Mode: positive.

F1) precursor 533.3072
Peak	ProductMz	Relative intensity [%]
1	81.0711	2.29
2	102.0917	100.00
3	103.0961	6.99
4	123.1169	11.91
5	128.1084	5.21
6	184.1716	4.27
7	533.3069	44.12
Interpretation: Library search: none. No formula scored well. Low-mass fragments fit 123.1169 C9H15+, 102.0917 C5H12NO+. Retention time: 170 s.

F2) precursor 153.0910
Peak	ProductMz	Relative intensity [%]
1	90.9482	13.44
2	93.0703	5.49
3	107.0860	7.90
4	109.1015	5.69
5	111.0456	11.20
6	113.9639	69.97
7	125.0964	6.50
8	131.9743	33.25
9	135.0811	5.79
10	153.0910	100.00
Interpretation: Best ion formula, uncertain: C9H13O2+. Much of the strong signal is not assigned to this ion. Retention time: 171 s.

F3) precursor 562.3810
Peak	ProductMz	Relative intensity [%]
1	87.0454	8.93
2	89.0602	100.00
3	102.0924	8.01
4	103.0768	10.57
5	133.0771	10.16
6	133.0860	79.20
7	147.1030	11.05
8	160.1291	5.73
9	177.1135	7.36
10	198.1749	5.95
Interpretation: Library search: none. No formula scored well. Low-mass fragments fit 133.0860 C6H13O3+, 89.0602 C4H9O2+. Possible markers: 133.0860 (polyethylene glycol unit), 89.0602 (polyethylene glycol unit). Retention time: 172 s.

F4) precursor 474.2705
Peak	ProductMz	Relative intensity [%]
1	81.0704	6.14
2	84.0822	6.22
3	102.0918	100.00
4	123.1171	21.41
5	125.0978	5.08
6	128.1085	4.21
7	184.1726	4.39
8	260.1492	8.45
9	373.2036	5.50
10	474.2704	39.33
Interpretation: Likely formula C23H39NO9 ([M+H]+, ion C23H40NO9+). A better scan would help confirm this. (p = 0.85). Retention time: 173 s.
Assigned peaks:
- 81.0704 = C6H9+
- 102.0918 = C5H12NO+
- 123.1171 = C9H15+
- 260.1492 = C12H22NO5+
- 474.2704 = precursor
Possible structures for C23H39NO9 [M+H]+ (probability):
- COC(=O)CCC(=O)OCCOCCN1C(C)(C)CC(OC(=O)CCC(=O)OC)CC1(C)C (in silico): 0.18
- none of these: 0.82

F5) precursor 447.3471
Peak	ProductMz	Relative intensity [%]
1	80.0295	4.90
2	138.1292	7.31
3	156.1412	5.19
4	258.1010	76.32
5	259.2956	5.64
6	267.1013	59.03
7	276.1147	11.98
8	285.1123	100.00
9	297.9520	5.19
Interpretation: Best ion formula, uncertain: C28H47O4+. A better scan would help confirm this. Much of the strong signal is not assigned to this ion. Retention time: 175 s.

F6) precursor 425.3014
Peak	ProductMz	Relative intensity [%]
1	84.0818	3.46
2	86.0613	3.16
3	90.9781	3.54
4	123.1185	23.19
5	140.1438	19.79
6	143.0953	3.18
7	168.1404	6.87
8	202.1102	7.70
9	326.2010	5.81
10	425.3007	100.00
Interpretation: Best ion formula, uncertain: C23H41N2O5+. Another ion of the same compound would help confirm this. Retention time: 182 s.

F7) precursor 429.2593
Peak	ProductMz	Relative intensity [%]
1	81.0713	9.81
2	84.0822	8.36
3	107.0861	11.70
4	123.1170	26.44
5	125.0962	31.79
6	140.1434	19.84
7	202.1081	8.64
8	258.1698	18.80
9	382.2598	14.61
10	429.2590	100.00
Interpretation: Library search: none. Formula candidates: C21H37N2O7+ 0.35. Low-mass fragments fit 140.1434 C9H18N+, 125.0962 C8H13O+, 123.1170 C9H15+, 107.0861 C8H11+. Retention time: 185 s.

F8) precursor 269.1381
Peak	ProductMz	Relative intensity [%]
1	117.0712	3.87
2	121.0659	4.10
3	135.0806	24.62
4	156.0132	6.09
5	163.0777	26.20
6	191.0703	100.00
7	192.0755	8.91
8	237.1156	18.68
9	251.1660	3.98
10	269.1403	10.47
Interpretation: Likely formula C14H20O5 ([M+H]+, ion C14H21O5+). A better scan would help confirm this. (p = 0.74). Retention time: 186 s.
Assigned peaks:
- 121.0659 = C8H9O+
- 135.0806 = C9H11O+
- 191.0703 = C11H11O3+
- 269.1403 = precursor

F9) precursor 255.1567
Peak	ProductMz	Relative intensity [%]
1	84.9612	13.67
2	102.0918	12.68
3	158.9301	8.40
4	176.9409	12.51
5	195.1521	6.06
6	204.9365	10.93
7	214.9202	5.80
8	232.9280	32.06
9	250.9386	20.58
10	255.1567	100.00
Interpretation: Reads as inorganic or metal-containing ion. (p = 0.80). Retention time: 193 s.

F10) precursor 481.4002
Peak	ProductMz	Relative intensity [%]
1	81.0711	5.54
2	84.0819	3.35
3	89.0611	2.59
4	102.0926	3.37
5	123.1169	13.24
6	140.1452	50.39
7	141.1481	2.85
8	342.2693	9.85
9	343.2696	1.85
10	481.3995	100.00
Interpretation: Best ion formula, uncertain: C28H53N2O4+. A better scan would help confirm this. Retention time: 194 s.

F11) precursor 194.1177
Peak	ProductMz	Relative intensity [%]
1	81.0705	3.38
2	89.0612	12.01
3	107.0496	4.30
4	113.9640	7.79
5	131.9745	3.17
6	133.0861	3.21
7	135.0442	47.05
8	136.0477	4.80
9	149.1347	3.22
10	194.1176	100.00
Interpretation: The ion is C11H16NO2+. A better scan would help confirm this. (p = 0.97). Retention time: 195 s.
Assigned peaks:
- 81.0705 = C6H9+
- 107.0496 = C7H7O+
- 135.0442 = C8H7O2+
- 194.1176 = precursor

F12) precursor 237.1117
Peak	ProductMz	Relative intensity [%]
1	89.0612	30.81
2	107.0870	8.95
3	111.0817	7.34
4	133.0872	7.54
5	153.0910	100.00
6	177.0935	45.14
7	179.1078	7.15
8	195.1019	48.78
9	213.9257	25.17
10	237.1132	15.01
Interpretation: Best ion formula, uncertain: C13H17O4+. The call may need more than this one scan. (p = 0.73). Retention time: 196 s.
Assigned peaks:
- 153.0910 = C9H13O2+
- 179.1078 = C11H15O2+
- 195.1019 = C11H15O3+
- 237.1132 = precursor

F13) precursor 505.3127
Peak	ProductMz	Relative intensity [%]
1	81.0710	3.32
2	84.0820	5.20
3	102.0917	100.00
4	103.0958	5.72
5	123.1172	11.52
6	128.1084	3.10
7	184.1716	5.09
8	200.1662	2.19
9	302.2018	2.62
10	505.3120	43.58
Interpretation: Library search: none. No formula scored well. Low-mass fragments fit 123.1172 C9H15+, 102.0917 C5H12NO+. Retention time: 197 s.

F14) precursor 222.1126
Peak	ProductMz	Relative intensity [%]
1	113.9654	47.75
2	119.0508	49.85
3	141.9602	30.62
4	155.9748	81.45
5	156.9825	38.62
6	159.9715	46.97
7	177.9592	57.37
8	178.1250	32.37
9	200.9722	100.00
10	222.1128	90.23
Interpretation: Best ion formula, uncertain: C12H16NO3+. A better scan would help confirm this. Much of the strong signal is not assigned to this ion. Retention time: 198 s.

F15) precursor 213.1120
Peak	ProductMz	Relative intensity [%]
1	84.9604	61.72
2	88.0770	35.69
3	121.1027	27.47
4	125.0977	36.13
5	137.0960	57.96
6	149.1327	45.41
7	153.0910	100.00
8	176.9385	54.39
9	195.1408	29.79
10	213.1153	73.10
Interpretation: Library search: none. No formula scored well. Precursor loses C2H4O2 to 153.0910. Low-mass fragments fit 137.0960 C9H13O+. Retention time: 205 s.

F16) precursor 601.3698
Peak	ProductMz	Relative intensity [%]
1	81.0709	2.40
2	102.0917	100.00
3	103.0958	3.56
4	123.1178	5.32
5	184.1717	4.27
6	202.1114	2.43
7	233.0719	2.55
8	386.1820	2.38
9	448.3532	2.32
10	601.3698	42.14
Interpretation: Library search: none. Formula candidates: C30H53N2O10+ 0.16. Low-mass fragments fit 102.0917 C5H12NO+. Retention time: 207 s.

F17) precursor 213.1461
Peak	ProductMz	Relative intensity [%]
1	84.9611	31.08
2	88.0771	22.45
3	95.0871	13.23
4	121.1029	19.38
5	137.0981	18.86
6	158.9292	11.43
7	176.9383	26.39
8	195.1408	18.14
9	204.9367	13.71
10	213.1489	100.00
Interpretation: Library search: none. No formula scored well. Retention time: 208 s.

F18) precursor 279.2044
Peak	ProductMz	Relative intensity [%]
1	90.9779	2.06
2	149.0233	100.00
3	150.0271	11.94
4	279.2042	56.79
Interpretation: The ion is C14H28N2NaO2+. Another ion of the same compound would help confirm this. Retention time: 213 s.

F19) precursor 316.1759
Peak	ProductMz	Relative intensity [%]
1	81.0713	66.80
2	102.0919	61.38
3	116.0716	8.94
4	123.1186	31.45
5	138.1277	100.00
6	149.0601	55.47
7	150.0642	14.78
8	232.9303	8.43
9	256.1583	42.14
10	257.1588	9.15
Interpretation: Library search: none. No formula scored well. Low-mass fragments fit 138.1277 C9H16N+, 102.0919 C5H12NO+. Retention time: 216 s.

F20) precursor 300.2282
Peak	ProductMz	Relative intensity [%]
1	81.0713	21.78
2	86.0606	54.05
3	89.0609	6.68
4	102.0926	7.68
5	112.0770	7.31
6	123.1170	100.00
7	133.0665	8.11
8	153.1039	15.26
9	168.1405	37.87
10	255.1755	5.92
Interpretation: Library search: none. No formula scored well. Low-mass fragments fit 123.1170 C9H15+, 86.0606 C4H8NO+. Retention time: 222 s.

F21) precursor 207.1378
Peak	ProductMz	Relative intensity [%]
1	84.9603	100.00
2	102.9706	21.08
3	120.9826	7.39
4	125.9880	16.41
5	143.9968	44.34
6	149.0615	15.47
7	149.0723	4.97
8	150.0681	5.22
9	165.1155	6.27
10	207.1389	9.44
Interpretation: Best ion formula, uncertain: C13H19O2+. Another ion of the same compound would help confirm this. Much of the strong signal is not assigned to this ion. Retention time: 223 s.

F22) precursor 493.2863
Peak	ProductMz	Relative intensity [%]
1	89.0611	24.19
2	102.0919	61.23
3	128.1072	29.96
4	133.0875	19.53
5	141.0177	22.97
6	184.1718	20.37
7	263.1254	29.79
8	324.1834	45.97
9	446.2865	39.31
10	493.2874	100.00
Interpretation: Best ion formula, uncertain: C24H42N2NaO7+. Another ion of the same compound would help confirm this. Retention time: 232 s.

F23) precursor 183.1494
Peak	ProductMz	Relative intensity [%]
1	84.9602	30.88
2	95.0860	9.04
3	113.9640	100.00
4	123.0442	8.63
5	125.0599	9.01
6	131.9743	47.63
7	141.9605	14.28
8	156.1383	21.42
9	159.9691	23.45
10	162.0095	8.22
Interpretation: Best ion formula, uncertain: C10H19N2O+. The call may need more than this one scan. Much of the strong signal is not assigned to this ion. Retention time: 233 s.

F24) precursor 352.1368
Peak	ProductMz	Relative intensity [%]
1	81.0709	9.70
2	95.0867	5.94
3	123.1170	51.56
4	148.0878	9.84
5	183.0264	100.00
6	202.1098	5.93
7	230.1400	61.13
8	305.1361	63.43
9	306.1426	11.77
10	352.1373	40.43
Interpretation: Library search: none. Formula candidates: C15H23NNaO7+ 0.47. Low-mass fragments fit 123.1170 C9H15+. Retention time: 235 s.

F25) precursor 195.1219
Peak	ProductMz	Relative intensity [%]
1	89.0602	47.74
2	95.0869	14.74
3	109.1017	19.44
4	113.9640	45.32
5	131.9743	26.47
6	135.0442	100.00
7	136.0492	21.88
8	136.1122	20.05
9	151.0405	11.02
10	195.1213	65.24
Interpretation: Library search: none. No formula scored well. Low-mass fragments fit 109.1017 C8H13+, 89.0602 C4H9O2+. Possible markers: 89.0602 (polyethylene glycol unit). Retention time: 236 s.

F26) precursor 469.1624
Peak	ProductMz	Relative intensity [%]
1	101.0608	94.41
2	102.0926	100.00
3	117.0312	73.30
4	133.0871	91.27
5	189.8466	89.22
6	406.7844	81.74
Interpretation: Best ion formula, uncertain: C24H30KO7+. Another ion of the same compound would help confirm this. Retention time: 239 s.

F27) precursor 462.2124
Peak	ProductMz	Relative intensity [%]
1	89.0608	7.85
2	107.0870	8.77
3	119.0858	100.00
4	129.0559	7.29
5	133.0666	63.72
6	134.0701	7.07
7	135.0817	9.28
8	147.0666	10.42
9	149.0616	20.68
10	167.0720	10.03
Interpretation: The ion is C24H32NO8+. A better scan would help confirm this. Retention time: 245 s.

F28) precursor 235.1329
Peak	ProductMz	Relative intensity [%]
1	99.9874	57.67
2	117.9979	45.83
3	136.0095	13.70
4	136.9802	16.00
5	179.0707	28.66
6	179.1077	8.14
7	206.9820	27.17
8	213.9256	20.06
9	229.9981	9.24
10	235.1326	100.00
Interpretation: Best ion formula, uncertain: C14H19O3+. Retention time: 252 s.

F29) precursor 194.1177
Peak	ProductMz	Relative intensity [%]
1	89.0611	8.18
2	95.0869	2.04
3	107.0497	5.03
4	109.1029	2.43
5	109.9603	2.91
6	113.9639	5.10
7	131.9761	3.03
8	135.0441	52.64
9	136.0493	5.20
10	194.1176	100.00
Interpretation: The ion is C11H16NO2+. A better scan would help confirm this. (p = 0.97). Retention time: 252 s.
Assigned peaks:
- 107.0497 = C7H7O+
- 135.0441 = C8H7O2+
- 194.1176 = precursor

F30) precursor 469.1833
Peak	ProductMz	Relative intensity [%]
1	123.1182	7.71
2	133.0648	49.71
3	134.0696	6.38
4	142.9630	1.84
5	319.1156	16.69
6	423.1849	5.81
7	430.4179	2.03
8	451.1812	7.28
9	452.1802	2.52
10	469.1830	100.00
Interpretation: Best ion formula, uncertain: C24H30NaO8+. Another ion of the same compound would help confirm this. (p = 0.85). Retention time: 255 s.
Assigned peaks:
- 133.0648 = C9H9O+
- 319.1156 = C15H20NaO6+
- 469.1830 = precursor

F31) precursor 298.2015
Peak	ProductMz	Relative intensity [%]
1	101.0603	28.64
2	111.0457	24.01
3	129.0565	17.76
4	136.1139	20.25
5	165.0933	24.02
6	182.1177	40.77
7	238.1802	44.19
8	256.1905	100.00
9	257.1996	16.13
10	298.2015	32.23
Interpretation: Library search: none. Formula candidates: C16H28NO4+ 0.75. Top candidate: [M+H]+ of C16H27NO4. Under C16H28NO4+: peaks explained: 256.1905 C14H26NO3+, 238.1802 C14H24NO2+, 182.1177 C10H16NO2+, 101.0603 C5H9O2+. Precursor loses C2H2O to 256.1905, C2H4O2 to 238.1802. Retention time: 258 s.

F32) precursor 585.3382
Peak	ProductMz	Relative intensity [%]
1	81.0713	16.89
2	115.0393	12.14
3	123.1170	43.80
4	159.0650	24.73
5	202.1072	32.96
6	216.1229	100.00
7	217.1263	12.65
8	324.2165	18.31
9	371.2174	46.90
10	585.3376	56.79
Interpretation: Best ion formula, uncertain: C29H49N2O10+. (p = 0.58). Retention time: 261 s.
Assigned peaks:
- 115.0393 = C5H7O3+
- 123.1170 = C9H15+
- 159.0650 = C7H11O4+
- 202.1072 = C9H16NO4+
- 216.1229 = C10H18NO4+
- 324.2165 = C18H30NO4+
- 371.2174 = C18H31N2O6+
- 585.3376 = precursor

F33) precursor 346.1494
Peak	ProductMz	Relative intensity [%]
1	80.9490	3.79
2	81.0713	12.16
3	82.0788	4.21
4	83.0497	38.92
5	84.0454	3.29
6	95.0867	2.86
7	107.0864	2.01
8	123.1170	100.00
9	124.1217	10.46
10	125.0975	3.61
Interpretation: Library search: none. Formula candidates: C15H24NO8+ 0.48. Low-mass fragments fit 123.1170 C9H15+, 83.0497 C5H7O+. Retention time: 263 s.

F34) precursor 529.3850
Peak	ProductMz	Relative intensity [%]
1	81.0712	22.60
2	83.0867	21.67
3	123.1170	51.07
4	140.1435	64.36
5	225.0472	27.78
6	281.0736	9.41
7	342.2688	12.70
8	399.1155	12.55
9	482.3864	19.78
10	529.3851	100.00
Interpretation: The ion is C28H53N2O7+. A better scan would help confirm this. Retention time: 265 s.

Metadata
Listed for the study as a whole: Homo sapiens, environmental samples
Instrument: Orbitrap (Q-Exactive)
Preparation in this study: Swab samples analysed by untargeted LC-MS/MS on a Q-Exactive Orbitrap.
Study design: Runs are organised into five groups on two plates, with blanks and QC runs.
Run details: material: swab
